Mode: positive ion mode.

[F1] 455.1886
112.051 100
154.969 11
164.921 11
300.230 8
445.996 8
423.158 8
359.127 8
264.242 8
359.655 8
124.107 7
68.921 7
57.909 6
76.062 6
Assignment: Ion C18H27N6O8+, likely [2M+H]+ of C9H13N3O4; structure open. This ion alone may not settle the call. Elutes at 0.9 min.
Peak formulas, by exact mass: 112.051 C4H6N3O+

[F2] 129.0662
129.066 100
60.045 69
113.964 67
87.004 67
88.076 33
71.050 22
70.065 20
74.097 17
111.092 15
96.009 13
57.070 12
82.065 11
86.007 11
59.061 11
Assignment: Best ion formula, uncertain: C5H9N2O2+. Elutes at 6.7 min.

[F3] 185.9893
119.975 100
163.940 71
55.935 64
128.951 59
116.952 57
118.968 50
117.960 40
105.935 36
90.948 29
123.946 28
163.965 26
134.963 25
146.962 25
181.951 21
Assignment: Reads as inorganic or metal-containing ion. Elutes at 10.0 min.

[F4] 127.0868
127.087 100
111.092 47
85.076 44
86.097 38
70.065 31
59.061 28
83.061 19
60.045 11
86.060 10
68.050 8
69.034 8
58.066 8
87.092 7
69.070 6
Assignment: Ion C6H11N2O+, likely [M+H]+ of C6H10N2O; structure open. Elutes at 9.6 min.
Peak formulas, by exact mass: 127.087 C6H11N2O+ (precursor); 86.060 C4H8NO+; 85.076 C4H9N2+; 83.061 C4H7N2+; 70.065 C4H8N+; 69.070 C5H9+; 69.034 C4H5O+; 68.050 C4H6N+; 60.045 C2H6NO+; 59.061 C2H7N2+; 58.066 C3H8N+

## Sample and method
Organism or sample type: Rattus norvegicus
Instrument: Q Exactive
Sex: female
Title: Nicotine Feeding Response Metabolomics
Keywords: nicotine, untargetted metabolomics
